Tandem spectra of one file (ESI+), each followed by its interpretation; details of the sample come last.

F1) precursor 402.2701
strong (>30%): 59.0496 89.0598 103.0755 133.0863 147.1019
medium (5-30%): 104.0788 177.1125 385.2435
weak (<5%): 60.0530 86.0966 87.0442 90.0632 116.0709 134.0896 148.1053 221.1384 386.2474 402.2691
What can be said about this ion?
Likely COCCOCCOCCOCCOCCOCCOCCOCCO (C17H36O9, [M+NH4]+). Elutes at 2.6 min.
Peaks:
- 59.0496: C3H7O+
- 89.0598: C4H9O2+
- 103.0755: C5H11O2+ from *CCOCCOC
- 133.0863: C6H13O3+
- 147.1019: C7H15O3+ from *CCOCCOCCOC
- 177.1125: C8H17O4+
- 385.2435: C17H37O9+ (loss of NH3)
- 402.2691: C17H40NO9+ (precursor)
Ranked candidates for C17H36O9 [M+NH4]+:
- COCCOCCOCCOCCOCCOCCOCCOCCO, p=0.76
- none of these, p=0.24

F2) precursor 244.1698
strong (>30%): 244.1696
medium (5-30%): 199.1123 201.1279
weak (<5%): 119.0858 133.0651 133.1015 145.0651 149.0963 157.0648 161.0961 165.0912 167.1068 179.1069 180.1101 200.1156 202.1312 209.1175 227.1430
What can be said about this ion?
Formula candidates: C16H22NO+ 0.64. If right, neutral C16H21NO, [M+H]+. If C16H22NO+: assigned ions: 227.1430 C16H19O+, 201.1279 C14H17O+, 199.1123 C14H15O+, 161.0961 C11H13O+, 157.0648 C11H9O+, 149.0963 C10H13O+, 145.0651 C10H9O+, 133.1015 C10H13+, 133.0651 C9H9O+, 119.0858 C9H11+. Mass differences fit C2H7N to 199.1123. Elutes at 2.7 min.

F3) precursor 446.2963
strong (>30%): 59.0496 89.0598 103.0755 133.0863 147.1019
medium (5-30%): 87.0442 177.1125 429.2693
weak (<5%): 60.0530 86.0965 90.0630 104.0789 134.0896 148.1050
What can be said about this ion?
Likely nonaethylene glycol monomethyl ether, COCCOCCOCCOCCOCCOCCOCCOCCOCCO (C19H40O10, [M+NH4]+). Elutes at 2.7 min.
Peaks:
- 59.0496: C3H7O+
- 87.0442: C4H7O2+
- 89.0598: C4H9O2+
- 103.0755: C5H11O2+ from *CCOCCOC
- 133.0863: C6H13O3+
- 147.1019: C7H15O3+ from *CCOCCOCCOC
- 177.1125: C8H17O4+
- 429.2693: C19H41O10+ (loss of NH3)
Ranked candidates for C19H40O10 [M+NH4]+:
- nonaethylene glycol monomethyl ether, COCCOCCOCCOCCOCCOCCOCCOCCOCCO, p=0.74
- none of these, p=0.26

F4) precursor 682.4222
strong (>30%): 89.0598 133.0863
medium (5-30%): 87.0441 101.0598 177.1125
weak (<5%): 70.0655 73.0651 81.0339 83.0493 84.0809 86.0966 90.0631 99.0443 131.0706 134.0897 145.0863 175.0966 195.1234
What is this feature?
Ion C29H64NO16+, likely [M+NH4]+ of C29H60O16; structure open. Elutes at 2.8 min.
Peaks:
- 87.0441: C4H7O2+
- 89.0598: C4H9O2+
- 101.0598: C5H9O2+
- 133.0863: C6H13O3+
- 145.0863: C7H13O3+
- 177.1125: C8H17O4+
Ranked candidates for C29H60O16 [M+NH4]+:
- OCCOCCOCCOCCOCCOCCOCCOCC(O)COCCOCCOCCOCCOCCOCCO (in silico), p=0.09
- COC(O)COCCOCCOCCOCCOCCOCCOCCOCCOCCOCCOCCOCCOCCO, p=0.05
- OCCOCCOCCOCCOCCOCCOCC(O)CC(O)COCCOCCOCCOCCOCCOCCO (in silico), p=0.03
- none of these, p=0.83

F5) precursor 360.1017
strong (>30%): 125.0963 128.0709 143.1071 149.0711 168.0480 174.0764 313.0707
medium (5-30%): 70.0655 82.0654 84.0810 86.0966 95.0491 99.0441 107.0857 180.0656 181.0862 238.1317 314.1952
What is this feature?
Formula candidates: C17H18N3O4S+ 0.85. If right, neutral C17H17N3O4S, [M+H]+. If C17H18N3O4S+: assigned ions: 181.0862 C10H13O3+, 180.0656 C9H10NO3+, 174.0764 C7H12NO4+, 168.0480 C8H10NOS+, 149.0711 C8H9N2O+, 128.0709 C6H10NO2+, 125.0963 C8H13O+, 107.0857 C8H11+, 99.0441 C5H7O2+, 95.0491 C6H7O+, 86.0966 C5H12N+, 84.0810 C5H10N+, 82.0654 C5H8N+, 70.0655 C4H8N+. Elutes at 2.8 min.

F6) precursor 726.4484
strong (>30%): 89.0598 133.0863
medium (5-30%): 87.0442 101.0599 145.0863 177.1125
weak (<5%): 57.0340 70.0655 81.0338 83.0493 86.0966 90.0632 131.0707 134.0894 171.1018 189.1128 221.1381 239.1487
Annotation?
Ion C31H68NO17+, likely [M+NH4]+ of C31H64O17; structure open. Elutes at 2.8 min.
Peaks:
- 87.0442: C4H7O2+
- 89.0598: C4H9O2+
- 101.0599: C5H9O2+
- 133.0863: C6H13O3+
- 145.0863: C7H13O3+
- 177.1125: C8H17O4+
Ranked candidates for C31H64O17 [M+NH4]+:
- OCCOCCOCCOCCOCCOCCOCCOCC(O)COCCOCCOCCOCCOCCOCCOCCO (in silico), p=0.07
- OCCOCCOCCOCCOCCOCCOCCOCCOCC(O)COCCOCCOCCOCCOCCOCCO (in silico), p=0.03
- none of these, p=0.90

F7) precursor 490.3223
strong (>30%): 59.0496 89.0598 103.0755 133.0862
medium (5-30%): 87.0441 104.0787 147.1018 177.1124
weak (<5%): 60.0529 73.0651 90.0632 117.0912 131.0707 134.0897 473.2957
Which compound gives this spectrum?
Likely COCCOCCOCCOCCOCCOCCOCCOCCOCCOCCO (C21H44O11, [M+NH4]+). Elutes at 2.8 min.
Peaks:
- 59.0496: C3H7O+
- 87.0441: C4H7O2+
- 89.0598: C4H9O2+
- 103.0755: C5H11O2+ from *CCOCCOC
- 133.0862: C6H13O3+
- 147.1018: C7H15O3+ from *CCOCCOCCOC
- 177.1124: C8H17O4+
Ranked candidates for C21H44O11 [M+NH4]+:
- COCCOCCOCCOCCOCCOCCOCCOCCOCCOCCO, p=0.73
- none of these, p=0.27

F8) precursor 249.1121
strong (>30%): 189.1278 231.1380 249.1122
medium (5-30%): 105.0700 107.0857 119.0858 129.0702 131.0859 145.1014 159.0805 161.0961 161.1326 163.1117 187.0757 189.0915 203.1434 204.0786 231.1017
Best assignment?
The ion is C14H17O4+. Elutes at 2.8 min.
Peaks:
- 105.0700: C8H9+
- 107.0857: C8H11+
- 119.0858: C9H11+
- 129.0702: C10H9+
- 131.0859: C10H11+
- 145.1014: C11H13+
- 159.0805: C11H11O+ (loss of C3H6O3)
- 161.0961: C11H13O+ (loss of C3H4O3)
- 161.1326: C12H17+ (loss of C2O4)
- 163.1117: C11H15O+ (loss of C3H2O3)
- 187.0757: C12H11O2+ (loss of C2H6O2)
- 189.0915: C12H13O2+ (loss of C2H4O2)
- 204.0786: C12H12O3+•
- 231.1017: C14H15O3+ (loss of H2O)
- 249.1122: C14H17O4+ (precursor)

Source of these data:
Organism or sample type: Homo sapiens
Instrument: Q Exactive
Study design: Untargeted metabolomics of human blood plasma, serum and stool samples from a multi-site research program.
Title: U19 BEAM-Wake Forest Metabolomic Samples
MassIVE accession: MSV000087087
